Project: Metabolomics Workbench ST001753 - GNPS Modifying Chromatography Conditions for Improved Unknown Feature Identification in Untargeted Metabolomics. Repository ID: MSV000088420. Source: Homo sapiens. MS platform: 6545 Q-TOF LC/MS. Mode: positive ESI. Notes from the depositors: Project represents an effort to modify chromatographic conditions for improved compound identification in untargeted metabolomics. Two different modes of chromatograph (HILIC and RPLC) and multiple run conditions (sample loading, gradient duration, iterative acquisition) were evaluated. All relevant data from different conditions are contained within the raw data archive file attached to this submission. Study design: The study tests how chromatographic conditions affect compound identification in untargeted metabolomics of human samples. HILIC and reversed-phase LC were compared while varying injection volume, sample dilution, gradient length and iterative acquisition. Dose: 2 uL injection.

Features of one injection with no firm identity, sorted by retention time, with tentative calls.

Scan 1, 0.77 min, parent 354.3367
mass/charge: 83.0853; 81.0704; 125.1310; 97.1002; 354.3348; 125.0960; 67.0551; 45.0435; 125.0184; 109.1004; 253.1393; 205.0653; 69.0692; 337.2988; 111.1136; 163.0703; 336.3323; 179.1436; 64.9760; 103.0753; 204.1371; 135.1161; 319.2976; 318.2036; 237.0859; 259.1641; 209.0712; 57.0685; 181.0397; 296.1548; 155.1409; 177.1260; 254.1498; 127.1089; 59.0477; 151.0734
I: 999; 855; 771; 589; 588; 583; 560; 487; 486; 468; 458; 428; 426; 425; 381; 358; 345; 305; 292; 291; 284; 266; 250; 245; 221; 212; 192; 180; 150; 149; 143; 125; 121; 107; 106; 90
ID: Tentative composition C22H44NO2+.

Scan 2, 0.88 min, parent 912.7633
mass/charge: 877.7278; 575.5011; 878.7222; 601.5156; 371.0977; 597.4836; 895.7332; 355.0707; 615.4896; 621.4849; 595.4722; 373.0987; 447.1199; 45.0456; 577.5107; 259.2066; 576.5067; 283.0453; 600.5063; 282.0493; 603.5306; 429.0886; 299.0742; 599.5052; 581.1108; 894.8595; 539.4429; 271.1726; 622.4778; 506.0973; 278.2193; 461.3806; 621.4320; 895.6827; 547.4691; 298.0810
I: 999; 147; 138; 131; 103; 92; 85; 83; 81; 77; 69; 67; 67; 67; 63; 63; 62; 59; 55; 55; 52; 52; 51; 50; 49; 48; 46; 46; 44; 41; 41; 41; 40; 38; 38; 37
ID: Tentative composition C57H102NO7+.
Fragment ions: 259.2066: C18H27O+; 539.4429: C36H59O3+; 575.5011: C37H67O4+; 595.4722: C39H63O4+; 597.4836: C39H65O4+; 599.5052: C39H67O4+; 601.5156: C39H69O4+; 603.5306: C39H71O4+; 877.7278: C57H97O6+ (loss of H2O + NH3); 878.7222: C56H96NO6+ (loss of CH6O); 895.7332: C57H99O7+ (loss of NH3)

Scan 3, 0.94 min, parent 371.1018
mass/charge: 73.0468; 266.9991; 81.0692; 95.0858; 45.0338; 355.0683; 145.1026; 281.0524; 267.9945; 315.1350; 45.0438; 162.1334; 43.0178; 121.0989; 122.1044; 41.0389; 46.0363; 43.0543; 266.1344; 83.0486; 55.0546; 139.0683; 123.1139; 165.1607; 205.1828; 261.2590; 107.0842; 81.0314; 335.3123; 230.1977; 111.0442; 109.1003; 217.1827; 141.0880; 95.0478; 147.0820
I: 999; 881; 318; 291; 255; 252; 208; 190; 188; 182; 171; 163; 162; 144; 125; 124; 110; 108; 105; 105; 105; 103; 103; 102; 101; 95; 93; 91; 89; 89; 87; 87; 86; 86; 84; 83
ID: By mass alone: 95.0858 C7H11+, 81.0692 C6H9+, 55.0546 C4H7+, 45.0338 C2H5O+, 43.0543 C3H7+, 43.0178 C2H3O+, 41.0389 C3H5+. No confident formula. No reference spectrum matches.
